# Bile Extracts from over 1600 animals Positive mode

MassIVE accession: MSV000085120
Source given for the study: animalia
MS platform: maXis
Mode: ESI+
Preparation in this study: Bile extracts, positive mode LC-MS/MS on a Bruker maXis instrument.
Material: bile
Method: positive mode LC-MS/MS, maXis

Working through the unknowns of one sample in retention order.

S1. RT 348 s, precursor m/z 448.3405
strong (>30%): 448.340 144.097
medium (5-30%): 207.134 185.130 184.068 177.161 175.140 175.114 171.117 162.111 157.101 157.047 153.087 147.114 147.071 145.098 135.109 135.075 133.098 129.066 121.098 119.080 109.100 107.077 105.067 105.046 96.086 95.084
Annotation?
Tentative composition C27H46NO4+. Some main peaks are unassigned, so the spectrum may be mixed.

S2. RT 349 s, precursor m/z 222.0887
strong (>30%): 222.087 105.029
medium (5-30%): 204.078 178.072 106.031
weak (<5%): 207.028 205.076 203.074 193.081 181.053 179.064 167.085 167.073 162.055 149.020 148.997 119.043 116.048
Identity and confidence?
Ranked ion formulas (unconfirmed): C10H12N3O3+ (score 0.16, explains 50%). Mass differences fit H2O to 204.078.

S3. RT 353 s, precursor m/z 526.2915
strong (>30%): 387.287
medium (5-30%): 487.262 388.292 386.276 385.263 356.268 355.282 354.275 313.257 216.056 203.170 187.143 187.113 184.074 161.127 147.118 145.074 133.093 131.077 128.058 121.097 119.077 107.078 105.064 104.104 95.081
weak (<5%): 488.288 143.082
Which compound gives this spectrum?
Tentative composition C27H45NO7P+. A better scan would help confirm this.
Peak formulas, by exact mass: 147.118 C11H15+ | 187.113 C13H15O+ | 355.282 C21H39O4+ | 387.287 C25H39O3+

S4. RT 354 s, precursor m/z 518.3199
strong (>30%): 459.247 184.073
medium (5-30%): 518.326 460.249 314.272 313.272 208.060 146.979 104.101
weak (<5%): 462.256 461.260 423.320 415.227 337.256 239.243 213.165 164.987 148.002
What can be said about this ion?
A weak lead: LPC 16:0, C24H50NO7P, [M+Na]+.
Peak formulas, by exact mass: 313.272 C19H37O3+ | 459.247 C21H41NaO7P+ | 518.326 C24H50NNaO7P+ precursor

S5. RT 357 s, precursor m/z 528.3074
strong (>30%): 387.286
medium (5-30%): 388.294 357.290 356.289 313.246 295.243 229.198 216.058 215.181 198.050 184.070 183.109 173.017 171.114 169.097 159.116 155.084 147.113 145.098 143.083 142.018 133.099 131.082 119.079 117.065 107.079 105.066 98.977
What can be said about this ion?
Ion formula C27H47NO7P+; adduct and structure open. A better scan would help confirm this.
Peak formulas, by exact mass: 159.116 C12H15+ | 169.097 C6H18O3P+ | 215.181 C16H23+ | 295.243 C22H31+ | 387.286 C25H39O3+ | 388.294 C21H43NO3P+

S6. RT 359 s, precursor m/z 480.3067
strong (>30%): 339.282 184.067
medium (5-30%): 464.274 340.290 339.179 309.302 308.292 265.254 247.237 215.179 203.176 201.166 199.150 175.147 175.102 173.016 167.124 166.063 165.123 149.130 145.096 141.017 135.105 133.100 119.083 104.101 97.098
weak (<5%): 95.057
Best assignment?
Probably LPE 18:1, C23H46NO7P, as [M+H]+.
Peak formulas, by exact mass: 133.100 C10H13+ | 141.017 C6H5O4+ | 166.063 C5H13NO3P+ | 175.147 C13H19+ | 215.179 C16H23+ | 265.254 C18H33O+ | 308.292 C20H38NO+ | 464.274 C22H43NO7P+

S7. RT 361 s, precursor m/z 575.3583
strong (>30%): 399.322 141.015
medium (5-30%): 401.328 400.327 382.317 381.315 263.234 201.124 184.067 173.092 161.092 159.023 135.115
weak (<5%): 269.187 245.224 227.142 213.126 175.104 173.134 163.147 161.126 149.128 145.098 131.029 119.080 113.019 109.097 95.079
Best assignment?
Tentative composition C33H51O8+. A better scan would help confirm this.
Peak formulas, by exact mass: 163.147 C12H19+ | 245.224 C18H29+ | 263.234 C18H31O+ | 381.315 C27H41O+ | 399.322 C27H43O2+

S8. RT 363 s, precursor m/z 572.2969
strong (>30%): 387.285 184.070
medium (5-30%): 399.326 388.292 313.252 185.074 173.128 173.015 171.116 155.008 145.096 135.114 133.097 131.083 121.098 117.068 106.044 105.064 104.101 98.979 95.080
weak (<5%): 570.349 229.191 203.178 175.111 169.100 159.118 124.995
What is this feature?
Tentative composition C28H47NO9P+.

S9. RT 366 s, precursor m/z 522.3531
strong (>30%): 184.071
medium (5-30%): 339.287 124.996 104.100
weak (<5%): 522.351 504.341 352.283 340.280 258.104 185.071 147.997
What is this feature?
Ion formula C26H53NO7P+; adduct and structure open. A better scan would help confirm this.

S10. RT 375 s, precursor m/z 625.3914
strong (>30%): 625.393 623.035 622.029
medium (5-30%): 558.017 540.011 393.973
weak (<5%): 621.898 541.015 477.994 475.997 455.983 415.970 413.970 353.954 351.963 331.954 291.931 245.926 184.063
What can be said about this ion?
Ion formula C32H58NaO10+; adduct and structure open. Another ion of the same compound would help confirm this. Some main peaks are unassigned, so the spectrum may be mixed.

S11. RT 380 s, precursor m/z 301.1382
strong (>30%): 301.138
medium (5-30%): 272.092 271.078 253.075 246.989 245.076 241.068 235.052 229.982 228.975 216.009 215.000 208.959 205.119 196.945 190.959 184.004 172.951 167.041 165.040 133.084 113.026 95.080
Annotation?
Tentative composition C16H22NaO4+. A better scan would help confirm this.

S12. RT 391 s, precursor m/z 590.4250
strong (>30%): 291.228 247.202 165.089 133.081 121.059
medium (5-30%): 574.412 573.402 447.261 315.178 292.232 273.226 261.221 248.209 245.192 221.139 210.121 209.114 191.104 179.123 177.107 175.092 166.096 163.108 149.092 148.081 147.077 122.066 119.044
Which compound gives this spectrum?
Ion formula C31H60NO9+; adduct and structure open. A better scan would help confirm this. Some main peaks are unassigned, so the spectrum may be mixed.

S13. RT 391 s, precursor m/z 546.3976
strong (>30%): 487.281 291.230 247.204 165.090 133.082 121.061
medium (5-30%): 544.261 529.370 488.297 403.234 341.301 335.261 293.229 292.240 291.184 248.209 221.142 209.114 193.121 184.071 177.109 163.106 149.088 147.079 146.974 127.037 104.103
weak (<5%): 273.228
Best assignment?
Ion C29H56NO8+, likely [M+NH4]+ of C29H52O8; structure open. A better scan would help confirm this.
Peak formulas, by exact mass: 147.079 C10H11O+ | 165.090 C10H13O2+ | 193.121 C12H17O2+ | 247.204 C17H27O+ | 291.230 C19H31O2+ | 293.229 C15H33O5+ | 341.301 C21H41O3+ | 403.234 C20H35O8+ | 529.370 C29H53O8+
Ranked candidates for C29H52O8 [M+NH4]+: 0.29 CCCCCCCCCc1ccc(OCCOCCOCCOCCOCCOCCOCCO)cc1 | 0.03 CCCCCCCCCc1ccccc1OCCOCCOCCOCCOCCOCCOCCO | 0.03 CC(C)CCCCCCc1ccccc1OCCOCCOCCOCCOCCOCCOCCO | 0.65 something else

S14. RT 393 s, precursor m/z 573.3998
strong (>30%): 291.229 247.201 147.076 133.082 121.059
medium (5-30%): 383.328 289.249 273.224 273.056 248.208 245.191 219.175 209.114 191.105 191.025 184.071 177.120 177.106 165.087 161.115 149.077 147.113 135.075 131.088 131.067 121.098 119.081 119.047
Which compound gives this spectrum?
Tentative composition C31H57O9+. Another ion of the same compound would help confirm this. Some main peaks are unassigned, so the spectrum may be mixed.

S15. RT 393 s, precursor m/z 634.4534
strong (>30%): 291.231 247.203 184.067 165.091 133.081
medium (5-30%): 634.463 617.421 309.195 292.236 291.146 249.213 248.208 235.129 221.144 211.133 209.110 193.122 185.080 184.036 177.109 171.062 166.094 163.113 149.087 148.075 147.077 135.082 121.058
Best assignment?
[M+NH4]+ of C33H60O10; best candidate, uncertain: Nonoxynol-9, CCCCCCCCCc1ccc(OCCOCCOCCOCCOCCOCCOCCOCCOCCO)cc1. Likely class: Phenol ethers. A better scan would help confirm this.
Peak formulas, by exact mass: 135.082 C9H11O+ | 163.113 C11H15O+ | 165.091 C10H13O2+ | 185.080 C9H13O4+ | 193.122 C12H17O2+ | 211.133 C12H19O3+ | 247.203 C17H27O+ | 291.231 C19H31O2+ | 617.421 C33H61O10+
Ranked candidates for C33H60O10 [M+NH4]+: 0.56 Nonoxynol-9, CCCCCCCCCc1ccc(OCCOCCOCCOCCOCCOCCOCCOCCOCCO)cc1 | 0.11 CCC(C)CCC(CC)c1ccc(OCCOCCOCCOCCOCCOCCOCCOCCOCCO)cc1 | 0.07 CCC(C)CC(C)(CC)c1ccc(OCCOCCOCCOCCOCCOCCOCCOCCOCCO)cc1 | 0.03 CCCCCCCCCc1ccccc1OCCOCCOCCOCCOCCOCCOCCOCCOCCO | 0.23 something else
